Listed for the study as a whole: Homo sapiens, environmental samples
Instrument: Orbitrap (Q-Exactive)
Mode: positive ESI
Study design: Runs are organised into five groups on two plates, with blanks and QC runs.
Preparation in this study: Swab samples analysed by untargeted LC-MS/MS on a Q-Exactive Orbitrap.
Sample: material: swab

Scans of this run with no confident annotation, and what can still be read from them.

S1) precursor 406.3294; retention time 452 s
406.328[100][C23H45NNaO3+ (precursor)]  386.100[6]  361.332[27]  360.323[69][C22H43NNaO+ (CH2O2 lost)]  311.037[6]  149.873[5]  110.073[6]  85.077[6]
ID: Likely formula C23H45NO3 ([M+Na]+, ion C23H45NNaO3+). This scan alone may not settle the call. (p = 0.70).
Structure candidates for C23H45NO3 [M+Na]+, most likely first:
- Serinolamide A, CCCCCCCCCCCCCC=CCCC(=O)N(C)C(CO)COC, p=0.26
- 11-(dodecanoylamino)undecanoic acid, CCCCCCCCCCCC(=O)NCCCCCCCCCCC(=O)O, p=0.03
- none of these, p=0.71

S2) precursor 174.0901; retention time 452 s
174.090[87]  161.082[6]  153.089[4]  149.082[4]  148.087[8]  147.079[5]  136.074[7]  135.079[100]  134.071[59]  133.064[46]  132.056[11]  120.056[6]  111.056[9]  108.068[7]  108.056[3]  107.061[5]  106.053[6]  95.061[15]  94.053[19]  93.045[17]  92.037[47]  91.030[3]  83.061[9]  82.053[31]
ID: Fragments with one fitting formula: 161.082 C8H9N4+, 134.071 C7H8N3+, 132.056 C7H6N3+, 120.056 C6H6N3+, 107.061 C6H7N2+.

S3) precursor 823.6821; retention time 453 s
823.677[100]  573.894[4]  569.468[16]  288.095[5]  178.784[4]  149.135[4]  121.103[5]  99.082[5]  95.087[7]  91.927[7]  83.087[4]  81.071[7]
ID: Best ion formula, uncertain: C53H91O6+. This scan alone may not settle the call.

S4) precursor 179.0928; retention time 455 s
179.093[23][C8H11N4O+ (precursor)]  164.118[5]  163.097[9]  162.102[15]  161.082[10][C8H9N4+ (H2O lost)]  155.974[5]  152.118[4]  151.098[5][C7H11N4+ (CO lost)]  139.098[18]  139.061[10][C5H7N4O+ (C3H4 lost)]  138.102[31]  138.086[7]  138.066[6][C6H8N3O+ (C2H3N lost)]  137.106[11]  137.082[100][C6H9N4+ (C2H2O lost)]  136.087[32][C7H10N3+ (HNCO lost)]  134.071[6][C7H8N3+ (CH3NO lost)]  124.087[6][C6H10N3+ (C2HNO lost)]  123.092[7]  122.071[14][C6H8N3+ (C2H3NO lost)]  121.076[9][C7H9N2+ (CH2N2O lost)]  120.056[9][C6H6N3+ (C2H5NO lost)]  119.049[6]  116.972[10]  112.087[19][C5H10N3+ (C3HNO lost)]  111.092[15][C6H11N2+ (C2N2O lost)]  111.080[6]  110.072[26][C5H8N3+ (C3H3NO lost)]  109.076[7][C6H9N2+ (C2H2N2O lost)]  98.072[6][C4H8N3+ (C4H3NO lost)]  97.076[19][C5H9N2+ (C3H2N2O lost)]  96.056[12][C4H6N3+ (C4H5NO lost)]  95.061[26][C5H7N2+ (C3H4N2O lost)]  85.077[4][C4H9N2+ (C4H2N2O lost)]  83.061[7][C4H7N2+ (C4H4N2O lost)]  81.045[8][C4H5N2+ (C4H6N2O lost)]
ID: Likely formula C8H10N4O ([M+H]+, ion C8H11N4O+). (p = 0.82)

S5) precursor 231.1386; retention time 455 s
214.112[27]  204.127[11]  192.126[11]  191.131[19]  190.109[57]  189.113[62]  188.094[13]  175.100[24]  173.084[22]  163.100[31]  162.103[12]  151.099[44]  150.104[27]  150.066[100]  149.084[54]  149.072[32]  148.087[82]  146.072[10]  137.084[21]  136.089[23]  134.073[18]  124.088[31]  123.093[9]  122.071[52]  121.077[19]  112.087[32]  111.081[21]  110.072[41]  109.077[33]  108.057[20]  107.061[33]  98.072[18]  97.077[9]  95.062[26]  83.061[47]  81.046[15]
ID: Losses from the precursor: NH3 to 214.112. Fragments with one fitting formula: 112.087 C5H10N3+, 111.081 C7H11O+, 110.072 C5H8N3+, 109.077 C6H9N2+, 83.061 C4H7N2+.

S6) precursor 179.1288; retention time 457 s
179.129[37][C9H15N4+ (precursor)]  164.118[6]  163.097[7]  162.102[13][C9H12N3+ (NH3 lost)]  161.082[8]  151.097[4][C7H11N4+ (C2H4 lost)]  139.988[4]  139.098[15][C6H11N4+ (C3H4 lost)]  139.061[11]  138.102[30][C7H12N3+ (C2H3N lost)]  138.086[6]  138.067[7]  137.106[10]  137.082[100][C6H9N4+ (C3H6 lost)]  136.087[28][C7H10N3+ (C2H5N lost)]  134.071[5][C7H8N3+ (C2H7N lost)]  124.087[5][C6H10N3+ (C3H5N lost)]  123.092[7]  122.071[14][C6H8N3+ (C3H7N lost)]  121.076[8][C7H9N2+ (C2H6N2 lost)]  120.056[7][C6H6N3+ (C3H9N lost)]  119.049[4]  116.972[10]  112.087[17][C5H10N3+ (C4H5N lost)]  111.092[11][C6H11N2+ (C3H4N2 lost)]  111.080[5]  110.072[25][C5H8N3+ (C4H7N lost)]  109.076[7][C6H9N2+ (C3H6N2 lost)]  98.072[5][C4H8N3+ (C5H7N lost)]  97.076[20][C5H9N2+ (C4H6N2 lost)]  96.056[11][C4H6N3+ (C5H9N lost)]  95.061[27][C5H7N2+ (C4H8N2 lost)]  94.066[4]  85.076[4]  83.061[7][C4H7N2+ (C5H8N2 lost)]  81.045[7][C4H5N2+ (C5H10N2 lost)]
ID: The ion is C9H15N4+. This scan alone may not settle the call. (p = 0.95)

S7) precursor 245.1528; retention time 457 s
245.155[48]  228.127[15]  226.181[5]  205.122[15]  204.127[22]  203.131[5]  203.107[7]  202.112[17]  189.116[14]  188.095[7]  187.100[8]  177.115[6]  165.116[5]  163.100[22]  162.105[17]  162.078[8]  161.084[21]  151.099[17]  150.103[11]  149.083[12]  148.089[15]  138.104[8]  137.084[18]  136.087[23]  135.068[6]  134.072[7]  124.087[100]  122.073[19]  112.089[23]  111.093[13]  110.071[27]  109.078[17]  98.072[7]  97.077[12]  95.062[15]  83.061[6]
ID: Losses from the precursor: NH3 to 228.127. Fragments with one fitting formula: 136.087 C7H10N3+, 124.087 C6H10N3+, 110.071 C5H8N3+.

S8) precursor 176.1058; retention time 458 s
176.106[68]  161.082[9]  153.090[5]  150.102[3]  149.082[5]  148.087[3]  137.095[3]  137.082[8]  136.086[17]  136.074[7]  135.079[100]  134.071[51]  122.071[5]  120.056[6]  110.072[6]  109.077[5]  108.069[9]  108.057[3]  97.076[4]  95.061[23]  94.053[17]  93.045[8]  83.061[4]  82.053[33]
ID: Fragments with one fitting formula: 161.082 C8H9N4+, 137.082 C6H9N4+, 134.071 C7H8N3+, 122.071 C6H8N3+, 120.056 C6H6N3+, 110.072 C5H8N3+.

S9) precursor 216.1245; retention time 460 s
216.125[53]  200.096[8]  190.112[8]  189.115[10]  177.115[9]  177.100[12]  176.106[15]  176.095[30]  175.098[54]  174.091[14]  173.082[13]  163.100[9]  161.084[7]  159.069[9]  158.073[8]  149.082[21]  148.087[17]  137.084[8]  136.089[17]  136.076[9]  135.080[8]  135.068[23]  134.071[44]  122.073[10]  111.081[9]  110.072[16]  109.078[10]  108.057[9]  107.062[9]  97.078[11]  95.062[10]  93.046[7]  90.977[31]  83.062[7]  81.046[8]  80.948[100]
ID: The ion is C11H14N5+. Another ion of the same compound would help confirm this.

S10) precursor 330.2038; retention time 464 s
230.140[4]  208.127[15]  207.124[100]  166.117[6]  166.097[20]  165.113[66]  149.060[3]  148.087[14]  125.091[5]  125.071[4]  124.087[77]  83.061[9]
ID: Fragments with one fitting formula: 166.097 C8H12N3O+, 165.113 C8H13N4+, 124.087 C6H10N3+, 83.061 C4H7N2+.

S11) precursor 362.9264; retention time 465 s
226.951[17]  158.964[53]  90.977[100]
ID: Probably not a sample metabolite as such: salt cluster ion, C5H5O10Na6+. (p = 0.94)

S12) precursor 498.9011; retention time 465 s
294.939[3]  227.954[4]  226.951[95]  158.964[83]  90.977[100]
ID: Probably not a sample metabolite as such: salt cluster ion, C7H3O10F6Na6+. (p = 0.96)

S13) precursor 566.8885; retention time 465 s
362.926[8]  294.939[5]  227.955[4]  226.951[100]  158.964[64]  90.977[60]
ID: Likely inorganic or metal-containing ion. (p = 0.80)

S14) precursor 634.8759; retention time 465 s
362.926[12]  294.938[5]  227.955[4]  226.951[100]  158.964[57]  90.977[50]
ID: Likely inorganic or metal-containing ion. (p = 0.80)

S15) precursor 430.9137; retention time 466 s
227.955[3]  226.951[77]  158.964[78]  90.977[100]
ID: Probably not a sample metabolite as such: salt cluster ion, C6H6O12Na7+. (p = 0.84)

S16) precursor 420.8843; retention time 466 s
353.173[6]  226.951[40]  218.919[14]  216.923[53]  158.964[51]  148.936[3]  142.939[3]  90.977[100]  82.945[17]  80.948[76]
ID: Likely inorganic or metal-containing ion. (p = 0.80)
